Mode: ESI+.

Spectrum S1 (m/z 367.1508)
130.0669   190; 144.0826   277; 146.0601   355 = C9H8NO+; 156.0829   315; 188.0706   999 = C11H10NO2+; 229.0972   962 = C13H13N2O2+; 230.1043   181 = C13H14N2O2+•; 276.1230   232 = C15H18NO4+; 332.1123   359 = C17H18NO6+; 349.1396   382 = C17H21N2O6+
-> [M+H]+ of C17H22N2O7; probably 1-beta-D-Glucopyranosyl-L-tryptophan, NC(Cc1cn(C2OC(CO)C(O)C(O)C2O)c2ccccc12)C(=O)O or a near isomer. (p = 0.85). Elutes at 56 s.
Structure candidates for C17H22N2O7 [M+H]+, most likely first: Tryptophan 2-C-mannoside, NC(Cc1c(C2OC(CO)C(O)C(O)C2O)[nH]c2ccccc12)C(=O)O 30%; 1-beta-D-Glucopyranosyl-L-tryptophan, NC(Cc1cn(C2OC(CO)C(O)C(O)C2O)c2ccccc12)C(=O)O 22%; O=C(O)C1Cc2c([nH]c3ccccc23)C(C(O)C(O)C(O)C(O)CO)N1 3%; not listed 45%

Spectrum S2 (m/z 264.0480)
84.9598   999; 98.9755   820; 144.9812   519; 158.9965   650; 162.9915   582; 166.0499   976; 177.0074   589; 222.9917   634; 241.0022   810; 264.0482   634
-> Ion formula probably C10H11NNaO6+. Another ion of the same compound would help confirm this. Much of the strong signal is not assigned to this ion. Elutes at 56 s.

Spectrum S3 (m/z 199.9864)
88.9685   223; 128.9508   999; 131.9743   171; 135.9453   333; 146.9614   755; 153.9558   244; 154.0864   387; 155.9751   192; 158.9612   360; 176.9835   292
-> Likely inorganic or metal-containing ion. (p = 0.80). Elutes at 57 s.

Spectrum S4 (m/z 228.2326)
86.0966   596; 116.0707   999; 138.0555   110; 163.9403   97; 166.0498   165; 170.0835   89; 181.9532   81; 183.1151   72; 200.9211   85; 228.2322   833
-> Likely inorganic or metal-containing ion. A better scan would help confirm this. (p = 0.78). Elutes at 57 s.

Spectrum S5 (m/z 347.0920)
125.0598   202 = C7H9O2+; 138.0549   519 = C7H8NO2+; 142.0322   169 = C6H8NOS+; 166.0499   827 = C8H8NO3+; 169.0495   302 = C8H9O4+; 170.0271   999 = C7H8NO2S+; 196.0428   703 = C9H10NO2S+; 198.0246   183 = C11H6N2S+•; 210.0220   607 = C9H8NO3S+; 242.0483   678 = C10H12NO4S+
-> C13H19N2O7S+; most likely C13H18N2O7S as [M+H]+. No structure assigned. A better scan would help confirm this. (p = 0.77). Elutes at 58 s.

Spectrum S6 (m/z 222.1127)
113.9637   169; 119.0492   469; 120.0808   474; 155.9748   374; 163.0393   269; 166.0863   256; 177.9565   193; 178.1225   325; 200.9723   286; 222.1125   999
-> C12H16NO3+; most likely C12H15NO3 as [M+H]+. No structure assigned. Elutes at 59 s.

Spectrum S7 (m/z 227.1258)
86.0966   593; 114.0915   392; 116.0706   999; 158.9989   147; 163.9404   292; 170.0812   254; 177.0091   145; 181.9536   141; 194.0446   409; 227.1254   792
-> Small ions: 86.0966 C5H12N+. Often a marker: 86.0966 (leucine or isoleucine immonium); isomers are possible. No formula scored well. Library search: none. Elutes at 59 s.

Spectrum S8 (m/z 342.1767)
85.0293   75 = C4H5O2+; 99.0806   139 = C6H11O+; 117.0910   999 = C6H13O2+; 118.0957   65; 163.0968   115 = C7H15O4+; 207.0767   100; 208.0833   50; 323.1276   51
-> C13H28NO9+; most likely C13H24O9 as [M+NH4]+. No structure assigned. Likely class: Fatty Acyls. A better scan would help confirm this. (p = 0.90). Elutes at 59 s.

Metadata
Organism: Zea mays with Bacillus subtilis
Acquired on: Q-Exactive
Preparation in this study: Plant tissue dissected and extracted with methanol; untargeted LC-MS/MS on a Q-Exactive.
Treatment: Bacillus subtilis inoculation
Extract: methanol
Material: corn plant tissue
Study: Corn-Bacillus Interaction V
